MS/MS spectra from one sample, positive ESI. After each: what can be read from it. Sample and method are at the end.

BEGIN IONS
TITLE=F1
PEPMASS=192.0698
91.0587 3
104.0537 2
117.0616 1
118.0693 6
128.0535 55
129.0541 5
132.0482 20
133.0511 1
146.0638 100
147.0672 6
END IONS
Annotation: Fragments: 146.0638 C6H12NOS+, 132.0482 C5H10NOS+, 128.0535 C6H10NS+, 118.0693 C5H12NS+. [M+H]+ of C7H13NO3S; best candidate, uncertain: N-acetyl-dl-methionine, CSCCC(NC(C)=O)C(=O)O. It comes off at 188 s.
Possible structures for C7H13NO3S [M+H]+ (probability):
  N-acetyl-dl-methionine, CSCCC(NC(C)=O)C(=O)O (52%)
  CC(=O)CNC(CCS)C(=O)O (5%)
  something else (43%)

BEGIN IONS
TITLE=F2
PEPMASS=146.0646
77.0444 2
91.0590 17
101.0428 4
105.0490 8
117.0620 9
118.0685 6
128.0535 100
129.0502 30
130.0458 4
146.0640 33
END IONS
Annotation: Ion C6H12NOS+, likely [M+H]+ of C6H11NOS; structure open. This scan alone may not settle the call. It comes off at 188 s.

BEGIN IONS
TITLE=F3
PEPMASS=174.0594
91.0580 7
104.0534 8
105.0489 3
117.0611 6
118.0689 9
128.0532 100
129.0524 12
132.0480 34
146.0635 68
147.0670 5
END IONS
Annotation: Main product ions: 132.0480 C5H10NOS+, 128.0532 C6H10NS+. Ion formula probably C7H12NO2S+. It comes off at 188 s.
Possible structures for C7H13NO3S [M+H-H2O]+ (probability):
  N-acetyl-dl-methionine, CSCCC(NC(C)=O)C(=O)O (21%)
  something else (79%)

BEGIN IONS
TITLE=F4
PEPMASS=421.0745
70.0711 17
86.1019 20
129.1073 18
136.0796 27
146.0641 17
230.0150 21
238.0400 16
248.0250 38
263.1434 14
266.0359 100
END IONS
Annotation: Unassigned. It comes off at 190 s.

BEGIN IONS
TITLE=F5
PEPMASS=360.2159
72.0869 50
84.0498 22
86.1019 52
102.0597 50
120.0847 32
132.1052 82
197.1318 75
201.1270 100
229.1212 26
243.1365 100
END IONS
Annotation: Fragments: 243.1365 C11H19N2O4+, 229.1212 C10H17N2O4+. Ion C16H30N3O6+, likely [M+H]+ of C16H29N3O6; structure open. It comes off at 191 s.

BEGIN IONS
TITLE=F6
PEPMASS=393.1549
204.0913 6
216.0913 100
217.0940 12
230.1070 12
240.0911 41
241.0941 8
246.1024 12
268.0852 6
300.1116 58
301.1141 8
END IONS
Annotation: [M+H]+ of C16H20N6O6; best candidate, uncertain: COC(=O)NC(C(=O)OC)C(O)Cc1c(C)nc2n(C)c3nc[nH]c3c(=O)n12. It comes off at 191 s.
Possible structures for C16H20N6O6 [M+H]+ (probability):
  COC(=O)NC(C(=O)OC)C(O)Cc1c(C)nc2n(C)c3nc[nH]c3c(=O)n12 (65%)
  COC(=O)NC(CC(O)c1c(C)nc2n(C)c3nc[nH]c3c(=O)n12)C(=O)OC (in silico) (3%)
  something else (32%)

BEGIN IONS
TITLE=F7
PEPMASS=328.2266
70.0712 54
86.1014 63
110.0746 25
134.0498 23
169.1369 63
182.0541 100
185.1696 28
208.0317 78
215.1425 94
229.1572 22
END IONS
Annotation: Ion formula probably C16H30N3O4+. This scan alone may not settle the call. Some main peaks are unassigned, so the spectrum may be mixed. It comes off at 192 s.

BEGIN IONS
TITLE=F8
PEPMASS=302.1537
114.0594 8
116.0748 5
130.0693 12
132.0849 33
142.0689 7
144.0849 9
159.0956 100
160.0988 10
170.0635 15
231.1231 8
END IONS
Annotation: Ion formula probably C16H20N3O3+. This scan alone may not settle the call. Some main peaks are unassigned, so the spectrum may be mixed. It comes off at 194 s.

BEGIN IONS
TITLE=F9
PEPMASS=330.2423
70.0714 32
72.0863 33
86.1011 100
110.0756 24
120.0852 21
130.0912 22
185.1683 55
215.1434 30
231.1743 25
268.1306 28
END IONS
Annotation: Ion formula probably C16H32N3O4+. This scan alone may not settle the call. Some main peaks are unassigned, so the spectrum may be mixed. It comes off at 194 s.

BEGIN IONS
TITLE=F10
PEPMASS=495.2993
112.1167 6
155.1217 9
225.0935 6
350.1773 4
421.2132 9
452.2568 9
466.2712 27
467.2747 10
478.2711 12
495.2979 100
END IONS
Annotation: Fragment formulas: 466.2712 C27H36N3O4+, 452.2568 C26H34N3O4+, 421.2132 C25H29N2O4+. Ion C28H39N4O4+, likely [M+H]+ of C28H38N4O4; structure open. It comes off at 195 s.
Possible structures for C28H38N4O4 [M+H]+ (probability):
  O=C1CC2NCCCNCCCCN(CCCN1)C(=O)CCc1ccc(O)c(c1)Oc1ccc2cc1 (in silico) (17%)
  something else (83%)

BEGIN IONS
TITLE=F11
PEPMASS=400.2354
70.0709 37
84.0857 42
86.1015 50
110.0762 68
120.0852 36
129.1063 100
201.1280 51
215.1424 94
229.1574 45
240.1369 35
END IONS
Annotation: Not annotated. It comes off at 197 s.

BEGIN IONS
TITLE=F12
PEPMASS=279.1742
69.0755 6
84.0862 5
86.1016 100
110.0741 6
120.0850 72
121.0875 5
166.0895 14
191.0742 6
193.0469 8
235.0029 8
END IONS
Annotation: Ion formula probably C15H23N2O3+. This scan alone may not settle the call. Some main peaks are unassigned, so the spectrum may be mixed. It comes off at 198 s.

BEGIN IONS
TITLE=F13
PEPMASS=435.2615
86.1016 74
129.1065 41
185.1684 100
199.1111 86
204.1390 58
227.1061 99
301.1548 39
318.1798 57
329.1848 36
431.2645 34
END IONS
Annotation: No annotation. It comes off at 198 s.

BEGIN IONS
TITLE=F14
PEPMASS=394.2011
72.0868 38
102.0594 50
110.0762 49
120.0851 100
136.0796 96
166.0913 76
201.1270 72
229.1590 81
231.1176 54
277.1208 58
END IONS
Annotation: The ion is C19H28N3O6+. This scan alone may not settle the call. Some main peaks are unassigned, so the spectrum may be mixed. It comes off at 198 s.

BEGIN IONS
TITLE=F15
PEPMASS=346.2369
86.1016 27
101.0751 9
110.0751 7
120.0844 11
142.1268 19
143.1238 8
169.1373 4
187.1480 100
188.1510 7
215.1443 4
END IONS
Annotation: Ion formula probably C16H32N3O5+. This scan alone may not settle the call. It comes off at 200 s.

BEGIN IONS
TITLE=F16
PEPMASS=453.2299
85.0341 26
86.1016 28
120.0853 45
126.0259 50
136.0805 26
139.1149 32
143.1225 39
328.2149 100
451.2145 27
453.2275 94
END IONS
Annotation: No annotation. It comes off at 200 s.

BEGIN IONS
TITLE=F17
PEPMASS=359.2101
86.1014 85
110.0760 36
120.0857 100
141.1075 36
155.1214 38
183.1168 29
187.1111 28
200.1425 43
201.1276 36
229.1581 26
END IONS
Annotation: No confident match or formula. It comes off at 200 s.

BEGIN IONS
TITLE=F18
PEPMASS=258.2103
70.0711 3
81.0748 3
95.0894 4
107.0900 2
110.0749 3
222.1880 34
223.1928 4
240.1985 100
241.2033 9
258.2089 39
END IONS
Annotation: Ion formula probably C14H28NO3+. This scan alone may not settle the call. It comes off at 201 s.

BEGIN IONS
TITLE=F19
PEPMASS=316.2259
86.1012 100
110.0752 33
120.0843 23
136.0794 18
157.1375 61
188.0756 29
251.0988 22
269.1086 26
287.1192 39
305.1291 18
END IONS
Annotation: Ion formula probably C15H30N3O4+. This scan alone may not settle the call. Some main peaks are unassigned, so the spectrum may be mixed. It comes off at 203 s.

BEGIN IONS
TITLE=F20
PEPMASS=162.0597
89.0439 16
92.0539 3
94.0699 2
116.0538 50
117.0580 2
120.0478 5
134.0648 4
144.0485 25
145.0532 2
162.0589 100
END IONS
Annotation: The ion is C6H12NO2S+. This scan alone may not settle the call. It comes off at 206 s.

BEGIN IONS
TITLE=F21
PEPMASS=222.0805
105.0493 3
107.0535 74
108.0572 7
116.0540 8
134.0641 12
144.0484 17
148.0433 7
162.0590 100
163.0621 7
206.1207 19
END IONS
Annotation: Main product ions: 162.0590 C6H12NO2S+, 107.0535 C4H11OS+. Ion C8H16NO4S+, likely [M+H]+ of C8H15NO4S; structure open. It comes off at 206 s.

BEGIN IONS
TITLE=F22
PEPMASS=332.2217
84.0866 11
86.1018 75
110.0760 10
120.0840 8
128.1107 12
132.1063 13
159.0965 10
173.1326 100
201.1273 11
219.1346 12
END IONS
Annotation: The ion is C15H30N3O5+. This scan alone may not settle the call. It comes off at 207 s.

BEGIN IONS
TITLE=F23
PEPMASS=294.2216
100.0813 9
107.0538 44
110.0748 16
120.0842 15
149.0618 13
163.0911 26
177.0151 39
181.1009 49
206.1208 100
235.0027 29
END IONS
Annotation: Ion formula probably C16H28N3O2+. Some main peaks are unassigned, so the spectrum may be mixed. It comes off at 208 s.

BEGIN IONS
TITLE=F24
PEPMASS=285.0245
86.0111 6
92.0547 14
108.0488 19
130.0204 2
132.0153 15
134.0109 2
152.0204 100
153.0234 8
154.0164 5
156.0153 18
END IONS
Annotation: Ion formula probably C10H10ClN4O2S+. This scan alone may not settle the call. Some main peaks are unassigned, so the spectrum may be mixed. It comes off at 209 s.

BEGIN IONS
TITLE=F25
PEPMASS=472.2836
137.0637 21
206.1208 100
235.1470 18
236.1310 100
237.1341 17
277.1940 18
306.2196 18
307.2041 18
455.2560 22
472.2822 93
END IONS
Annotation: Assigned ions: 455.2560 C26H35N2O5+, 307.2041 C17H27N2O3+, 306.2196 C17H28N3O2+, 277.1940 C16H25N2O2+, 236.1310 C13H18NO3+, 235.1470 C13H19N2O2+. Ion formula probably C26H38N3O5+. It comes off at 209 s.
Possible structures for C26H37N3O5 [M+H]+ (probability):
  COc1cc(CCC(=O)NCCCN(CCCCN)C(=O)CCc2ccc(O)cc2)ccc1O (in silico) (7%)
  COc1cc(CCC(=O)NCCCCNCCCNC(=O)CCc2ccc(O)cc2)ccc1O (in silico) (3%)
  something else (90%)

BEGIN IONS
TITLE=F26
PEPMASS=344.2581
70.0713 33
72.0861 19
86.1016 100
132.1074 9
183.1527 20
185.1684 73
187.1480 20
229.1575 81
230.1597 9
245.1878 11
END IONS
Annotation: Ion formula probably C17H34N3O4+. This scan alone may not settle the call. Some main peaks are unassigned, so the spectrum may be mixed. It comes off at 209 s.

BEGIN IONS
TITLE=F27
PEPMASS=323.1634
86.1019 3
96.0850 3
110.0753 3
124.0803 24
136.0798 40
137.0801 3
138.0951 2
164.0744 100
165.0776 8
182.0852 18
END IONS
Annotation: The ion is C16H23N2O5+. This scan alone may not settle the call. Some main peaks are unassigned, so the spectrum may be mixed. It comes off at 211 s.

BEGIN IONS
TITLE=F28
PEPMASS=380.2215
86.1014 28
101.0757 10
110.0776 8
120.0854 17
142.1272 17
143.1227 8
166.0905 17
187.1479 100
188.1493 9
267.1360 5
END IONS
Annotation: The ion is C19H30N3O5+. This scan alone may not settle the call. It comes off at 212 s.

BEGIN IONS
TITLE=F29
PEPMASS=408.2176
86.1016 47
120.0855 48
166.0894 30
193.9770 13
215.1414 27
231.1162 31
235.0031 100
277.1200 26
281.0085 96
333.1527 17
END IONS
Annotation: The ion is C20H30N3O6+. This scan alone may not settle the call. Some main peaks are unassigned, so the spectrum may be mixed. It comes off at 214 s.

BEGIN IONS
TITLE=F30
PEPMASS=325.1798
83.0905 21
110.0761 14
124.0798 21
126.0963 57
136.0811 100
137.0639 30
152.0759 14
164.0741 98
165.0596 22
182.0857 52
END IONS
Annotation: Ion formula probably C16H25N2O5+. The call may need more than this one scan. Some main peaks are unassigned, so the spectrum may be mixed. It comes off at 215 s.

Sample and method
Source: Mus musculus
Acquired on: impact
Extract: 50% methanol
Infection phase: post
Time: day 21 post-infection
Health: Chagas disease (infected)
Material: feces
Method: LC-MS C18 positive ESI, maXis Impact
Latitude and longitude as deposited: 32.84 N, 117.26 W
Treatment: Trypanosoma cruzi infection (CL+Luc)
Repository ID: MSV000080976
